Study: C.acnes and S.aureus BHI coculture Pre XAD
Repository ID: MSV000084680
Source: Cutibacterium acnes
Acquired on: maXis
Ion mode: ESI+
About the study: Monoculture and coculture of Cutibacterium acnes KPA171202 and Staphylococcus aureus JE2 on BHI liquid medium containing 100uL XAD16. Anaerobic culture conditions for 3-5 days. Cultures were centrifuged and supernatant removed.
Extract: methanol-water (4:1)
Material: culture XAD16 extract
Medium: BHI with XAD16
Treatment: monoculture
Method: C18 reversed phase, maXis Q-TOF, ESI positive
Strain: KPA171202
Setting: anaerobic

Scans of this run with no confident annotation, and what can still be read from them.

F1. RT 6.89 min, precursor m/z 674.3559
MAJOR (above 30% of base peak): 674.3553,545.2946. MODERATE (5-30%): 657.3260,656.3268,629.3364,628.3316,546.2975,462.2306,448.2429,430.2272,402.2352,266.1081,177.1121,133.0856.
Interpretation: Likely formula C31H50N6O9 ([M+Na]+, ion C31H50N6NaO9+). What was isolated is the M+1 isotope of that ion. Confidence 0.71.

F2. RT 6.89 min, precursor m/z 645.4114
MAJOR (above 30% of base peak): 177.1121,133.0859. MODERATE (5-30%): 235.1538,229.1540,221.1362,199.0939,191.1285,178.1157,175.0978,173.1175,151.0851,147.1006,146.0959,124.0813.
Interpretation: Low-mass fragments fit 173.1175 C9H17O3+, 146.0959 C10H12N+, 133.0859 C6H13O3+. Often a marker: 133.0859 (polyethylene glycol unit); isomers are possible.

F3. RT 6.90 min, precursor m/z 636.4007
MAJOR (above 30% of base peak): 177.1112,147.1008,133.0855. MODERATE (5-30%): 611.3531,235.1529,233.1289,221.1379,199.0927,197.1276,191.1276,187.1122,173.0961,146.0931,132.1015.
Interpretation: No confident match or formula.

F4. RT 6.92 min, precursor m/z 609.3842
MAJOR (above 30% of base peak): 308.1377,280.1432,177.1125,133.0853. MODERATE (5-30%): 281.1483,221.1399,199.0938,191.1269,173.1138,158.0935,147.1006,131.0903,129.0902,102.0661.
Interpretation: Low-mass fragments fit 102.0661 C3H8N3O+.

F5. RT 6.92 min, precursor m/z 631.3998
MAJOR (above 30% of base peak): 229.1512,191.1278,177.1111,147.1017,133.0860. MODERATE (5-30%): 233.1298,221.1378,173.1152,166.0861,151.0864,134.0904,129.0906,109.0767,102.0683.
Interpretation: Low-mass fragments fit 151.0864 C8H11N2O+, 147.1017 C7H15O3+, 133.0860 C6H13O3+, 109.0767 C6H9N2+. Often a marker: 133.0860 (polyethylene glycol unit); isomers are possible.

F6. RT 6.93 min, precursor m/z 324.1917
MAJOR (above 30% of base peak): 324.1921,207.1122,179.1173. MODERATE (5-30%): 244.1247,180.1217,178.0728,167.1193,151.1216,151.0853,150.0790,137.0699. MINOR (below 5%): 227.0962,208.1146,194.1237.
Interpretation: Likely formula C16H25N3O4 ([M+H]+, ion C16H26N3O4+). A better scan would help confirm this. Confidence 0.83.
Peaks: 137.0699 = C7H9N2O+; 150.0790 = C8H10N2O+•; 178.0728 = C9H10N2O2+•; 179.1173 = C10H15N2O+; 207.1122 = C11H15N2O2+; 324.1921 = C16H26N3O4+ precursor

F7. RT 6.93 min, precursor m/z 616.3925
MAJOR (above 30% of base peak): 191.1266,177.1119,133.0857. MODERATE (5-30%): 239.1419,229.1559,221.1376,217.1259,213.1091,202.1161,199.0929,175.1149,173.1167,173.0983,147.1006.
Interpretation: Unassigned.

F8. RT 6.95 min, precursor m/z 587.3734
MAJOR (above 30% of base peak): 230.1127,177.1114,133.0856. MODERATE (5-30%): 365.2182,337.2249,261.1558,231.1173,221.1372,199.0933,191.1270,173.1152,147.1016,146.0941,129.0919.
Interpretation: Low-mass fragments fit 147.1016 C7H15O3+.

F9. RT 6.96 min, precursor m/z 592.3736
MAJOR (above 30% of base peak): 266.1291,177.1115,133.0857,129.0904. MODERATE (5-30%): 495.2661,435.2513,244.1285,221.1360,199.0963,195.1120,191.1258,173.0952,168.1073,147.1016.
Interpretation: Low-mass fragments fit 147.1016 C7H15O3+, 133.0857 C6H13O3+. Often a marker: 133.0857 (polyethylene glycol unit); isomers are possible.

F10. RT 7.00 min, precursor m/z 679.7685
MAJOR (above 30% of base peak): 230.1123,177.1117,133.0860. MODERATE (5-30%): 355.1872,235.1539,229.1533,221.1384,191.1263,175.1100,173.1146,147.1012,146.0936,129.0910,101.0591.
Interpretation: Low-mass fragments fit 133.0860 C6H13O3+, 129.0910 C7H13O2+. Often a marker: 133.0860 (polyethylene glycol unit); isomers are possible.

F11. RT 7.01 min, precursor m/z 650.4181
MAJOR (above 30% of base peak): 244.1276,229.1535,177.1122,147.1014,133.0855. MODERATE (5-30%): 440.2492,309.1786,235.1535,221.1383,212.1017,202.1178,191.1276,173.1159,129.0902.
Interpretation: Low-mass fragments fit 147.1014 C7H15O3+.

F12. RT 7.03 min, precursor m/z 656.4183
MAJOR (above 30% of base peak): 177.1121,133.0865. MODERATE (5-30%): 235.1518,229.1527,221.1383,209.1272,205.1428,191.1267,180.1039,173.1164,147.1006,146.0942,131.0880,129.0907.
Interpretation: Tentative composition C31H62NO13+. Confidence 0.76.
Peaks: 129.0907 = C7H13O2+; 133.0865 = C6H13O3+; 147.1006 = C7H15O3+; 173.1164 = C9H17O3+; 177.1121 = C8H17O4+; 191.1267 = C9H19O4+; 205.1428 = C10H21O4+; 221.1383 = C10H21O5+

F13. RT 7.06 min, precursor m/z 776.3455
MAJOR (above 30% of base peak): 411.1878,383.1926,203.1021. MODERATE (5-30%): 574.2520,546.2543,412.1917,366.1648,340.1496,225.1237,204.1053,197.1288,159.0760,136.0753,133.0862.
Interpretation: Likely formula C35H49N7O13 ([M+H]+, ion C35H50N7O13+). Confidence 0.88.
Peaks: 133.0862 = C6H13O3+; 136.0753 = C8H10NO+; 159.0760 = C6H11N2O3+; 197.1288 = C10H17N2O2+; 203.1021 = C8H15N2O4+; 225.1237 = C11H17N2O3+; 366.1648 = C17H24N3O6+

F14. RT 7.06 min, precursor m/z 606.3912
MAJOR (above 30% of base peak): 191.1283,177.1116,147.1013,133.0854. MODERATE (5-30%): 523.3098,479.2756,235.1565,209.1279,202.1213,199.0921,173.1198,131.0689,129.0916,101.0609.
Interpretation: Low-mass fragments fit 129.0916 C7H13O2+.

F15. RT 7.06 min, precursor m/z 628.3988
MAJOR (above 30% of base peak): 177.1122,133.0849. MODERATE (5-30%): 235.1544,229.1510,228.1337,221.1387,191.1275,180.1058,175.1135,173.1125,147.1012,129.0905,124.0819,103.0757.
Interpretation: Low-mass fragments fit 103.0757 C5H11O2+.
